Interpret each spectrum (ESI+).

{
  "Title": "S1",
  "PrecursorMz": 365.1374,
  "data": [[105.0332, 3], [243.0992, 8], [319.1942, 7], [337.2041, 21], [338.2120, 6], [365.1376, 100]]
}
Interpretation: The ion is C20H22NaO5+. A better scan would help confirm this. Retention 486 s.

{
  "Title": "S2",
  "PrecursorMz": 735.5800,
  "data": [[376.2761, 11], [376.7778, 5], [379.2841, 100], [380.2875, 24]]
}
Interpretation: Tentative composition C42H80NaO8+. A better scan would help confirm this. (p = 0.76). Retention 487 s.

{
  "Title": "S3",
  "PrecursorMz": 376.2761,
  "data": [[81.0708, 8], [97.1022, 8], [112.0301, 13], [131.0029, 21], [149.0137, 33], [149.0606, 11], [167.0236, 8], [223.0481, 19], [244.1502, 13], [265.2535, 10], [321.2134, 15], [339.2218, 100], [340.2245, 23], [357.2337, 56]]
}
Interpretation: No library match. No formula scored well. By mass alone: 97.1022 C7H13+, 81.0708 C6H9+. Retention 489 s.

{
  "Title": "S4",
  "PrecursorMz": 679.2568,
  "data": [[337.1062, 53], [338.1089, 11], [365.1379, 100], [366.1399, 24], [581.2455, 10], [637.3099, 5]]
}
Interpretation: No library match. Ranked ion formulas (unconfirmed): C33H43O15+ (score 0.18, explains 89%). Retention 499 s.

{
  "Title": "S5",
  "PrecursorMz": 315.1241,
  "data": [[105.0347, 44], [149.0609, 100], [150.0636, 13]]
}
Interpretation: Likely Diethylene glycol dibenzoate, O=C(OCCOCCOC(=O)c1ccccc1)c1ccccc1 or a close isomer (C18H18O5, [M+H]+). (p = 0.89). Retention 502 s.
Annotated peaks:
- 105.0347 C7H5O+
- 149.0609 C9H9O2+
Ranked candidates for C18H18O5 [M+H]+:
- Diethylene glycol dibenzoate, O=C(OCCOCCOC(=O)c1ccccc1)c1ccccc1: 0.42
- not listed: 0.58

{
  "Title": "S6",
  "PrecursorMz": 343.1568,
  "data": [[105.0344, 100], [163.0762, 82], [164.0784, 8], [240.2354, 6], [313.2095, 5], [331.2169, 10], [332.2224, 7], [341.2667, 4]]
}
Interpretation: [M+H]+ of C20H22O5; best candidate, uncertain: Di(propylene glycol) dibenzoate, CC(COCC(C)OC(=O)c1ccccc1)OC(=O)c1ccccc1. Likely class: Benzene and substituted derivatives. (p = 0.59). Retention 504 s.
Annotated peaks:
- 105.0344 C7H5O+
- 163.0762 C10H11O2+
Ranked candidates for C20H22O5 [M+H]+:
- Di(propylene glycol) dibenzoate, CC(COCC(C)OC(=O)c1ccccc1)OC(=O)c1ccccc1: 0.59
- 2-(2-benzoyloxypropoxy)propyl benzoate, CC(COC(=O)c1ccccc1)OCC(C)OC(=O)c1ccccc1: 0.11
- 3-(3-benzoyloxypropoxy)propyl benzoate, O=C(OCCCOCCCOC(=O)c1ccccc1)c1ccccc1: 0.10
- 2-(1-benzoyloxypropan-2-yloxy)propyl benzoate, CC(COC(=O)c1ccccc1)OC(C)COC(=O)c1ccccc1: 0.09
- not listed: 0.11

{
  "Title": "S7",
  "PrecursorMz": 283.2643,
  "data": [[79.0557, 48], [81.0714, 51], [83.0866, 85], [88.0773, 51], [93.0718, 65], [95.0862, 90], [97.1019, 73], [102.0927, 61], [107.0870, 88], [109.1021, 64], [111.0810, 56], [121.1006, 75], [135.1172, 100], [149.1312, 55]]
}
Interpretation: C18H35O2+; most likely C18H34O2 as [M+H]+. No structure assigned. (p = 0.84). Retention 512 s.
Annotated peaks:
- 79.0557 C6H7+
- 81.0714 C6H9+
- 83.0866 C6H11+
- 93.0718 C7H9+
- 95.0862 C7H11+
- 97.1019 C7H13+
- 107.0870 C8H11+
- 109.1021 C8H13+
- 111.0810 C7H11O+
- 121.1006 C9H13+
- 135.1172 C10H15+

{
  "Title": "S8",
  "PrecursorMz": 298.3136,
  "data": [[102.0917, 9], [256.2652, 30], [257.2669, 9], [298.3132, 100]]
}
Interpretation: C19H40NO+; most likely C19H39NO as [M+H]+. No structure assigned. Likely class: Fatty Acyls. A better scan would help confirm this. (p = 0.90). Retention 523 s.
Annotated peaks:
- 102.0917 C5H12NO+
- 256.2652 C16H34NO+ (loss of C3H6)
- 298.3132 C19H40NO+ (precursor)
Ranked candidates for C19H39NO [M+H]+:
- Hexadecanoic acid propylamide, CCCCCCCCCCCCCCCC(=O)NCCC: 0.10
- not listed: 0.90

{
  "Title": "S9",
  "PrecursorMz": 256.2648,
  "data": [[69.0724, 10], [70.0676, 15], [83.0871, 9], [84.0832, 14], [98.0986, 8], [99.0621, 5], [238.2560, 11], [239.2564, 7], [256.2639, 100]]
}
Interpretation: The ion is C16H34NO+. A better scan would help confirm this. Retention 524 s.

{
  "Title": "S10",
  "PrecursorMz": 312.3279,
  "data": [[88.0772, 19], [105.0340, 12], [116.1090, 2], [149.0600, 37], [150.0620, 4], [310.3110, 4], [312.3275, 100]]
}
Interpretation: The ion is C20H42NO+. A better scan would help confirm this. Retention 533 s.

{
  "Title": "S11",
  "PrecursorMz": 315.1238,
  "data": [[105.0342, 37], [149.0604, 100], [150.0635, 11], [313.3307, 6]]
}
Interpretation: Likely Diethylene glycol dibenzoate, O=C(OCCOCCOC(=O)c1ccccc1)c1ccccc1 or a close isomer (C18H18O5, [M+H]+). (p = 0.89). Retention 537 s.
Annotated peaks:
- 105.0342 C7H5O+
- 149.0604 C9H9O2+
Ranked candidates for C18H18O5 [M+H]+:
- Diethylene glycol dibenzoate, O=C(OCCOCCOC(=O)c1ccccc1)c1ccccc1: 0.42
- not listed: 0.58

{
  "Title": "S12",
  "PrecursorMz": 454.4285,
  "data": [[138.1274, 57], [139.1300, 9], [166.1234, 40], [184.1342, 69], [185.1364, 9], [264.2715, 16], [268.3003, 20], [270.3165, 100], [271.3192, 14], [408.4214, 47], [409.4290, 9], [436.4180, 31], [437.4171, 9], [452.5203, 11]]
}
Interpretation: [M+H]+ of C28H55NO3; a weak lead is 10-(octadecylamino)-10-oxodecanoic acid, CCCCCCCCCCCCCCCCCCNC(=O)CCCCCCCCC(=O)O or something close to it. Likely class: Fatty Acyls. (p = 0.68). Retention 553 s.
Annotated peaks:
- 138.1274 C9H16N+
- 166.1234 C10H16NO+
- 184.1342 C10H18NO2+
- 264.2715 C18H34N+
- 268.3003 C18H38N+
- 270.3165 C18H40N+
- 408.4214 C27H54NO+ (loss of CH2O2)
- 436.4180 C28H54NO2+ (loss of H2O)
Ranked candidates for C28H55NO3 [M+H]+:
- 10-(octadecylamino)-10-oxodecanoic acid, CCCCCCCCCCCCCCCCCCNC(=O)CCCCCCCCC(=O)O: 0.68
- not listed: 0.32

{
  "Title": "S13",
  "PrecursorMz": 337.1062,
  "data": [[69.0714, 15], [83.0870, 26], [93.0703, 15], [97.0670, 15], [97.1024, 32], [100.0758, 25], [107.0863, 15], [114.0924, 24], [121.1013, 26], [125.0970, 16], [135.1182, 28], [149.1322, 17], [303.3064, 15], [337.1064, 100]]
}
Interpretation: Tentative composition C18H18NaO5+. A better scan would help confirm this. Retention 554 s.

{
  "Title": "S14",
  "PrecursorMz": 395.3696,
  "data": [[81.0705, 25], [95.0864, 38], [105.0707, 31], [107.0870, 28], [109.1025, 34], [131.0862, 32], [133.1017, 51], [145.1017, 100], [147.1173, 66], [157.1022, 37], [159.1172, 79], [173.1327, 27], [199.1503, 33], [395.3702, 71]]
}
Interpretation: C29H47+; most likely C29H50O2 as [M+H-2H2O]+. No structure assigned. Likely class: Steroids and steroid derivatives. (p = 0.89). Retention 555 s.
Annotated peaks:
- 81.0705 C6H9+
- 95.0864 C7H11+
- 105.0707 C8H9+
- 107.0870 C8H11+
- 109.1025 C8H13+
- 131.0862 C10H11+
- 133.1017 C10H13+
- 145.1017 C11H13+
- 147.1173 C11H15+
- 157.1022 C12H13+
- 159.1172 C12H15+
- 173.1327 C13H17+
- 199.1503 C15H19+
- 395.3702 C29H47+ (precursor)

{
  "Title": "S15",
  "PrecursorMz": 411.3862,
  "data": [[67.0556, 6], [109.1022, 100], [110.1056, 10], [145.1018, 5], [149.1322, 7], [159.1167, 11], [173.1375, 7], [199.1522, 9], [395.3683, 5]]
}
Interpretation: C26H51O3+; most likely C26H50O3 as [M+H]+. No structure assigned. A better scan would help confirm this. (p = 0.86). Retention 557 s.
Annotated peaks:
- 67.0556 C5H7+
- 109.1022 C8H13+
- 145.1018 C11H13+
- 149.1322 C11H17+
- 159.1167 C12H15+

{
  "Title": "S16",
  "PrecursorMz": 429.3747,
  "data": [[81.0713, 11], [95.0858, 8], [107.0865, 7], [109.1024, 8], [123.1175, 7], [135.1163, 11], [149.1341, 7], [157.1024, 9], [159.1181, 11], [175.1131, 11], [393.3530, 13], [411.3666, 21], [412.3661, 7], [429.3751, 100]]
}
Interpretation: [M+H]+ of C29H48O2; a weak lead is CCC(CCC(C)C1CCC2C3C(=O)C=C4CC(O)CCC4(C)C3CCC12C)C(C)C or something close to it. Likely class: Steroids and steroid derivatives. (p = 0.50). Retention 567 s.
Annotated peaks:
- 81.0713 C6H9+
- 95.0858 C7H11+
- 107.0865 C8H11+
- 109.1024 C8H13+
- 123.1175 C9H15+
- 135.1163 C10H15+
- 149.1341 C11H17+
- 157.1024 C12H13+
- 159.1181 C12H15+
- 175.1131 C12H15O+
- 393.3530 C29H45+ (loss of 2 H2O)
- 411.3666 C29H47O+ (loss of H2O)
- 429.3751 C29H49O2+ (precursor)
Ranked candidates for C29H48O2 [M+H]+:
- CCC(CCC(C)C1CCC2C3C(=O)C=C4CC(O)CCC4(C)C3CCC12C)C(C)C: 0.24
- 6alpha-hydroxystigmast-4-en-3-one, CCC(CCC(C)C1CCC2C3CC(O)C4=CC(=O)CCC4(C)C3CCC12C)C(C)C: 0.10
- CCC(CCC(C)C1CCC2C3C(C=O)=C4CC(O)CCC4(C)C3CCC12C)C(C)C: 0.05
- not listed: 0.61

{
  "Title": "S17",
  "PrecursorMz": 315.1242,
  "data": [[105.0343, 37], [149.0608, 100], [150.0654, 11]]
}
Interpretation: Likely Diethylene glycol dibenzoate, O=C(OCCOCCOC(=O)c1ccccc1)c1ccccc1 or a close isomer (C18H18O5, [M+H]+). (p = 0.89). Retention 575 s.
Annotated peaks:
- 105.0343 C7H5O+
- 149.0608 C9H9O2+
Ranked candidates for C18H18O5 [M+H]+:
- Diethylene glycol dibenzoate, O=C(OCCOCCOC(=O)c1ccccc1)c1ccccc1: 0.42
- not listed: 0.58

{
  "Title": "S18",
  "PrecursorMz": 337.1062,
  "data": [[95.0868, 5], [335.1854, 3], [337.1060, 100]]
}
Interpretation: Tentative composition C18H18NaO5+. A better scan would help confirm this. (p = 0.80). Retention 580 s.
Annotated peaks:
- 95.0868 C7H11+
- 337.1060 C18H18NaO5+ (precursor)

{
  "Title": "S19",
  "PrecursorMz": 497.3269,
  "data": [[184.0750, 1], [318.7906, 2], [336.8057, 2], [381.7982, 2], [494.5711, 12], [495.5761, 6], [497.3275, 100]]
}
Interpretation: The ion is C29H46NaO5+. This ion alone may not settle the call. Retention 580 s.

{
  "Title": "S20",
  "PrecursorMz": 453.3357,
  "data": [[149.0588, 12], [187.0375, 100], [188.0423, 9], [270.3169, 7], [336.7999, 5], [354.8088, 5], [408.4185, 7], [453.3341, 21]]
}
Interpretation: Tentative composition C28H46NaO3+. (p = 0.58). Retention 611 s.
Annotated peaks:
- 187.0375 C9H8NaO3+
- 453.3341 C28H46NaO3+ (precursor)
Ranked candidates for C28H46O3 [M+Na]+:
- Cc1c(O)cc2c(c1C=O)OC(C)(CCCC(C)CCCC(C)CCCC(C)C)CC2: 0.11
- Cc1cc(O)c(C=O)c2c1OC(C)(CCCC(C)CCCC(C)CCCC(C)C)CC2: 0.10
- CC(=O)c1c(O)ccc2c1OC(C)(CCCC(C)CCCC(C)CCCC(C)C)CC2: 0.06
- CC(=O)c1cc2c(cc1O)OC(C)(CCCC(C)CCCC(C)CCCC(C)C)CC2: 0.04
- not listed: 0.69

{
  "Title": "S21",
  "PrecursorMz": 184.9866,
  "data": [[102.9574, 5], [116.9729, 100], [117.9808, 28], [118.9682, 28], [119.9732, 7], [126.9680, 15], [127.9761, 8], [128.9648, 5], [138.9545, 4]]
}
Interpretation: Likely inorganic or metal-containing ion. (p = 0.80). Retention 620 s.

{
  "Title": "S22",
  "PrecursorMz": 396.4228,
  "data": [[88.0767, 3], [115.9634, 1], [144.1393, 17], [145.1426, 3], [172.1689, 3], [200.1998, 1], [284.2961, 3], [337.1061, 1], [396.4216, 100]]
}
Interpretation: Tentative composition C26H54NO+. (p = 0.73). Retention 622 s.
Annotated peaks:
- 88.0767 C4H10NO+
- 144.1393 C8H18NO+
- 172.1689 C10H22NO+
- 200.1998 C12H26NO+
- 284.2961 C18H38NO+
- 396.4216 C26H54NO+ (precursor)
Ranked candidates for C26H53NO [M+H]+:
- 16-methyl-N-octylheptadecanamide, CCCCCCCCNC(=O)CCCCCCCCCCCCCCC(C)C: 0.06
- N-octadecyloctanamide, CCCCCCCCCCCCCCCCCCNC(=O)CCCCCCC: 0.06
- not listed: 0.88

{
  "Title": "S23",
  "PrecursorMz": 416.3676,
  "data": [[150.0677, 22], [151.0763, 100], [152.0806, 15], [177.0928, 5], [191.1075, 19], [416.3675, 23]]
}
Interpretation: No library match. Ranked ion formulas (unconfirmed): C24H51NO2P+ (score 0.27, explains 81%). Retention 622 s.

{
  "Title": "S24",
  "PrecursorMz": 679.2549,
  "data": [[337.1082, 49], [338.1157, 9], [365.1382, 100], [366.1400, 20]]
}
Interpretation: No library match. Ranked ion formulas (unconfirmed): C40H39O10+ (score 0.14, explains 90%). Retention 628 s.

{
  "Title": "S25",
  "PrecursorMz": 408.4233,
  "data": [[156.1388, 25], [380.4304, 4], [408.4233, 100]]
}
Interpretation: [M+H]+ of C27H53NO; a weak lead is N-pentyldocos-11-enamide, CCCCCCCCCCC=CCCCCCCCCCC(=O)NCCCCC or something close to it. A better scan would help confirm this. (p = 0.63). Retention 629 s.
Annotated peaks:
- 156.1388 C9H18NO+
- 380.4304 C26H54N+ (loss of CO)
- 408.4233 C27H54NO+ (precursor)
Ranked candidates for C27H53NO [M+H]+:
- N-pentyldocos-11-enamide, CCCCCCCCCCC=CCCCCCCCCCC(=O)NCCCCC: 0.63
- not listed: 0.37

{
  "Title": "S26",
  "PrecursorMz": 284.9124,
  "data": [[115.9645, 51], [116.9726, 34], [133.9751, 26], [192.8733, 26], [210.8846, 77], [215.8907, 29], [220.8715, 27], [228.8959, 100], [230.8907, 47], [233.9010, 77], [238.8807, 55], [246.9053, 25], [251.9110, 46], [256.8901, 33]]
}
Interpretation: Likely inorganic or metal-containing ion. (p = 0.80). Retention 634 s.

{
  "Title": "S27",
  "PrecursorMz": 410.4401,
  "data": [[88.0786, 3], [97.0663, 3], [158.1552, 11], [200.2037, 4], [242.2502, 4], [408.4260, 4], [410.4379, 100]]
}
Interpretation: [M+H]+ of C27H55NO; a weak lead is N-octadecylnonanamide, CCCCCCCCCCCCCCCCCCNC(=O)CCCCCCCC or something close to it. (p = 0.68). Retention 637 s.
Annotated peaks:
- 97.0663 C6H9O+
- 158.1552 C9H20NO+
- 200.2037 C12H26NO+
- 242.2502 C15H32NO+
- 410.4379 C27H56NO+ (precursor)
Ranked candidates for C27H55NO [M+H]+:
- N-octadecylnonanamide, CCCCCCCCCCCCCCCCCCNC(=O)CCCCCCCC: 0.68
- not listed: 0.32

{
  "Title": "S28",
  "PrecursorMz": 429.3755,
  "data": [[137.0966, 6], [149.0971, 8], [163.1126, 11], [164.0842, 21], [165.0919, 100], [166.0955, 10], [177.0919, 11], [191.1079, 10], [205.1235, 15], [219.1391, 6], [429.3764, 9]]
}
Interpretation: C29H49O2+; most likely C29H48O2 as [M+H]+. No structure assigned. Likely class: Prenol lipids. (p = 0.74). Retention 638 s.
Annotated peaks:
- 137.0966 C9H13O+
- 149.0971 C10H13O+
- 163.1126 C11H15O+
- 165.0919 C10H13O2+
- 177.0919 C11H13O2+
- 191.1079 C12H15O2+
- 205.1235 C13H17O2+
- 219.1391 C14H19O2+
- 429.3764 C29H49O2+ (precursor)
Ranked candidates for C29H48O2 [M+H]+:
- C=C(C)CCCC(C)CCCC(C)CCCC1(C)CCc2c(C)c(O)c(C)c(C)c2O1: 0.30
- C=C(C)C(CCC(C)CCCC(C)C)CCC1(C)CCc2c(C)c(O)c(C)c(C)c2O1: 0.03
- not listed: 0.67

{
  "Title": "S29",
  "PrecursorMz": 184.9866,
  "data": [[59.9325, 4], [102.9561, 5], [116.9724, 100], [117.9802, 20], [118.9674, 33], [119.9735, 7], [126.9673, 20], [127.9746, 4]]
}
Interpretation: Likely inorganic or metal-containing ion. (p = 0.80). Retention 656 s.

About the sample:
Sample origin: Homo sapiens
Mass spectrometer: maXis
Preparation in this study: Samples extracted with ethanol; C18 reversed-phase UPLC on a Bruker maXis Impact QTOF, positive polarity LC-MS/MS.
Material: feces
Clinical group: healthy late preterm infant
Method: C18 RP-UPLC maXis Impact positive mode
MassIVE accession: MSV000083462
